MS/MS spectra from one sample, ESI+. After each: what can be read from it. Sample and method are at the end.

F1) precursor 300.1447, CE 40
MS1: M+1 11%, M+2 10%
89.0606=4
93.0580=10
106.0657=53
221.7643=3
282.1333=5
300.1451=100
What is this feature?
Candidate ion formulas, none certain: C14H22NO6+ (76% of fragment height). The first would be C14H21NO6 as [M+H]+. If C14H22NO6+: assigned ions: 106.0657 C7H8N+, 89.0606 C4H9O2+. tR 4.1 min.

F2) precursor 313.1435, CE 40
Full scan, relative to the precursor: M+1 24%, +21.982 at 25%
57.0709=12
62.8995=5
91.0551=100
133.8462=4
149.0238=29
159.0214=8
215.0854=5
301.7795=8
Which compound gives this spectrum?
[M+H]+ of C19H20O4; probably Benzyl butyl phthalate, CCCCOC(=O)c1ccccc1C(=O)OCc1ccccc1 or a near isomer. Likely class: Benzene and substituted derivatives. (p = 0.81). tR 4.1 min.
Peak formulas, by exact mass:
  57.0709 C4H9+
  91.0551 C7H7+
  149.0238 C8H5O3+
Chance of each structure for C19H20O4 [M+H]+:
  Benzyl butyl phthalate, CCCCOC(=O)c1ccccc1C(=O)OCc1ccccc1, p=81%
  none of these, p=19%

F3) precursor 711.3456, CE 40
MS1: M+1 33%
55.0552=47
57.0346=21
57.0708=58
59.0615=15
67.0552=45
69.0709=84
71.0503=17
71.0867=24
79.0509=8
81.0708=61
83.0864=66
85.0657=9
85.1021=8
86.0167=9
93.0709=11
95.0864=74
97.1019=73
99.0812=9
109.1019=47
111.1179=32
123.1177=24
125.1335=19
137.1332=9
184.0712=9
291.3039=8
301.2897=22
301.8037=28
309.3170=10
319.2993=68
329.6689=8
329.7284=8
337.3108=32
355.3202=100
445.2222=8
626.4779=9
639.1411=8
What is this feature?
Fragments with one fitting formula: 137.1332 C10H17+, 125.1335 C9H17+, 123.1177 C9H15+, 111.1179 C8H15+, 109.1019 C8H13+, 99.0812 C6H11O+, 97.1019 C7H13+, 95.0864 C7H11+, 93.0709 C7H9+, 85.1021 C6H13+, 85.0657 C5H9O+, 83.0864 C6H11+, 81.0708 C6H9+, 69.0709 C5H9+, 67.0552 C5H7+. tR 4.1 min.

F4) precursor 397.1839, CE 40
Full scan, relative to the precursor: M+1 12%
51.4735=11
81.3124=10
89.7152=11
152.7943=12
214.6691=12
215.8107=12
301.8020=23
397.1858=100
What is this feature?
Ion formula C18H30NaO8+; adduct and structure open. Another ion of the same compound would help confirm this. tR 4.2 min.

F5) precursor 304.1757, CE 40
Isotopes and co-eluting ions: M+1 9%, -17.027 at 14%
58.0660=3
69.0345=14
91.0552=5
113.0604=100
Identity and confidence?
Likely C=C(C)C(=O)OCCOCCOCCOC(=O)C(=C)C (C14H22O6, [M+NH4]+). Likely class: Carboxylic acids and derivatives. (p = 0.75). tR 4.3 min.
Peak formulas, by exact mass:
  69.0345 C4H5O+
  91.0552 C7H7+
  113.0604 C6H9O2+
Chance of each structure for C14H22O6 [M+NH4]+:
  C=C(C)C(=O)OCCOCCOCCOC(=O)C(=C)C, p=75%
  none of these, p=25%

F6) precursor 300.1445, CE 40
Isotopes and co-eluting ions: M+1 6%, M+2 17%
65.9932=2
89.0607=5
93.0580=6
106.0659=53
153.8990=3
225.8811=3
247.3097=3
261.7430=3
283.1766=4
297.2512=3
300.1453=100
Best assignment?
Candidate ion formulas, none certain: C14H22NO6+ (50% of fragment height). If C14H22NO6+: fragment formulas: 106.0659 C7H8N+, 89.0607 C4H9O2+. tR 4.4 min.

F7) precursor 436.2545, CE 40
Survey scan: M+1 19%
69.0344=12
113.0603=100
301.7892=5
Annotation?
C20H38NO9+; most likely C20H34O9 as [M+NH4]+. No structure assigned. Likely class: Carboxylic acids and derivatives. (p = 0.87). tR 4.5 min.
Peak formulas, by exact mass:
  69.0344 C4H5O+
  113.0603 C6H9O2+
Chance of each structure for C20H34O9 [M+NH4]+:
  C=C(C)C(=O)OCCOCCOCCOCCOCCOCCOC(=O)C(=C)C, p=57%
  none of these, p=43%

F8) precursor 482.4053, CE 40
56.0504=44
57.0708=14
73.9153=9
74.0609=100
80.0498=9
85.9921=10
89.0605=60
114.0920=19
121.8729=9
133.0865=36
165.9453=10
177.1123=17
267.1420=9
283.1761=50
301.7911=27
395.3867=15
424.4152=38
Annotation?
Tentative composition C25H56NO7+. (p = 0.69) The spectrum may be mixed. tR 4.5 min.
Peak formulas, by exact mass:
  57.0708 C4H9+
  283.1761 C12H27O7+

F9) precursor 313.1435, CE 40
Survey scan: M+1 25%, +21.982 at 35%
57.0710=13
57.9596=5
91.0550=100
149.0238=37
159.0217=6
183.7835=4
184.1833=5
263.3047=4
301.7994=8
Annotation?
[M+H]+ of C19H20O4; probably Benzyl butyl phthalate, CCCCOC(=O)c1ccccc1C(=O)OCc1ccccc1 or a near isomer. Likely class: Benzene and substituted derivatives. (p = 0.80). tR 4.6 min.
Peak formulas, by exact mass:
  57.0710 C4H9+
  91.0550 C7H7+
  149.0238 C8H5O3+
Chance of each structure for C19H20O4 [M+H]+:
  Benzyl butyl phthalate, CCCCOC(=O)c1ccccc1C(=O)OCc1ccccc1, p=80%
  none of these, p=20%

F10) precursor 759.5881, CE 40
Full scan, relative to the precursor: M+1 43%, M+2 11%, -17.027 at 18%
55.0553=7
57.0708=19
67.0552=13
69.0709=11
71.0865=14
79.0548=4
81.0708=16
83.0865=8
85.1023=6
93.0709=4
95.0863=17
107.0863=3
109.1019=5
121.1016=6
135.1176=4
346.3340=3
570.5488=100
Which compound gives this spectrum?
Fragments with one fitting formula: 121.1016 C9H13+, 95.0863 C7H11+, 83.0865 C6H11+, 81.0708 C6H9+, 71.0865 C5H11+, 69.0709 C5H9+, 67.0552 C5H7+, 57.0708 C4H9+. Candidate ion formulas, none certain: C45H79N2O7+ (91% of fragment height). tR 4.8 min.

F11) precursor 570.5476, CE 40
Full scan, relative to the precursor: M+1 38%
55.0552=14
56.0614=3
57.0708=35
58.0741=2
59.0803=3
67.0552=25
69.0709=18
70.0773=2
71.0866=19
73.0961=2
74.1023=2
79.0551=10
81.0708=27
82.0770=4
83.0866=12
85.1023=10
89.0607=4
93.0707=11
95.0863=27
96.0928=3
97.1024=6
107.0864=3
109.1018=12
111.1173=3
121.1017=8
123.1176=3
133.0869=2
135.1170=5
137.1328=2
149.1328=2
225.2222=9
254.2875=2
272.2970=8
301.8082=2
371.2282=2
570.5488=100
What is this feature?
Fragments with one fitting formula: 133.0869 C6H13O3+, 123.1176 C9H15+, 121.1017 C9H13+, 111.1173 C8H15+, 109.1018 C8H13+, 107.0864 C8H11+, 95.0863 C7H11+, 93.0707 C7H9+, 89.0607 C4H9O2+, 83.0866 C6H11+, 81.0708 C6H9+, 79.0551 C6H7+, 69.0709 C5H9+, 67.0552 C5H7+. tR 4.8 min.

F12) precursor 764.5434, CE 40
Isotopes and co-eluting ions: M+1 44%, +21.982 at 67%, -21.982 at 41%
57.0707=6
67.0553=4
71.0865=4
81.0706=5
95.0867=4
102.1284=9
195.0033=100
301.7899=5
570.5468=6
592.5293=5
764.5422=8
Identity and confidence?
Fragments with one fitting formula: 102.1284 C6H16N+, 57.0707 C4H9+. tR 4.8 min.

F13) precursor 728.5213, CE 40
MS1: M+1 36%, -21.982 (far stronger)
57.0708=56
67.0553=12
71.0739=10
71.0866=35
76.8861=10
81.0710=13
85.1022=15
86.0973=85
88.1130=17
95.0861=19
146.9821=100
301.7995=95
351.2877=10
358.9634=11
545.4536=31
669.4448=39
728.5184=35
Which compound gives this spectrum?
C38H76NNaO8P+; most likely C38H76NO8P as [M+Na]+. No structure assigned. Likely class: Glycerophospholipids. (p = 0.79). tR 4.9 min.
Peak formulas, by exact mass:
  57.0708 C4H9+
  67.0553 C5H7+
  71.0866 C5H11+
  81.0710 C6H9+
  85.1022 C6H13+
  86.0973 C5H12N+
  88.1130 C5H14N+
  95.0861 C7H11+
  146.9821 C2H5NaO4P+
  728.5184 C38H76NNaO8P+ precursor

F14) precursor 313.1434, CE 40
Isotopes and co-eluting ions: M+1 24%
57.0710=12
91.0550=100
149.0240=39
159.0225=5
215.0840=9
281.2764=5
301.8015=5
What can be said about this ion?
[M+H]+ of C19H20O4; probably Benzyl butyl phthalate, CCCCOC(=O)c1ccccc1C(=O)OCc1ccccc1 or a near isomer. Likely class: Benzene and substituted derivatives. (p = 0.82). tR 5.0 min.
Peak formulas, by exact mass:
  57.0710 C4H9+
  91.0550 C7H7+
  149.0240 C8H5O3+
Chance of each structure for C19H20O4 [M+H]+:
  Benzyl butyl phthalate, CCCCOC(=O)c1ccccc1C(=O)OCc1ccccc1, p=82%
  none of these, p=18%

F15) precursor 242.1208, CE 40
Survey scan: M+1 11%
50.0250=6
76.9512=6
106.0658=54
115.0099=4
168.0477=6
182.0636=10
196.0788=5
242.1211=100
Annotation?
C12H20NO2S+; most likely C12H19NO2S as [M+H]+. No structure assigned. A better scan would help confirm this. (p = 0.73). tR 5.0 min.
Peak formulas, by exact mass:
  106.0658 C7H8N+
  182.0636 C9H12NOS+ loss of C3H8O
  242.1211 C12H20NO2S+ precursor

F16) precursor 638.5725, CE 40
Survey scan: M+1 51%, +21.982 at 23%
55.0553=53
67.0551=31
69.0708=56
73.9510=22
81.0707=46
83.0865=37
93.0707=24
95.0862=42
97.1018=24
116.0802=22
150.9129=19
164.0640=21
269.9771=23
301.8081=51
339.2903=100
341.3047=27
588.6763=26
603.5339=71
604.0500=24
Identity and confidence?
Ion formula C39H76NO5+; adduct and structure open. tR 5.0 min.

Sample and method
MS platform: Thermo Q Exactive HF hybrid Orbitrap
Run type: blank
Study: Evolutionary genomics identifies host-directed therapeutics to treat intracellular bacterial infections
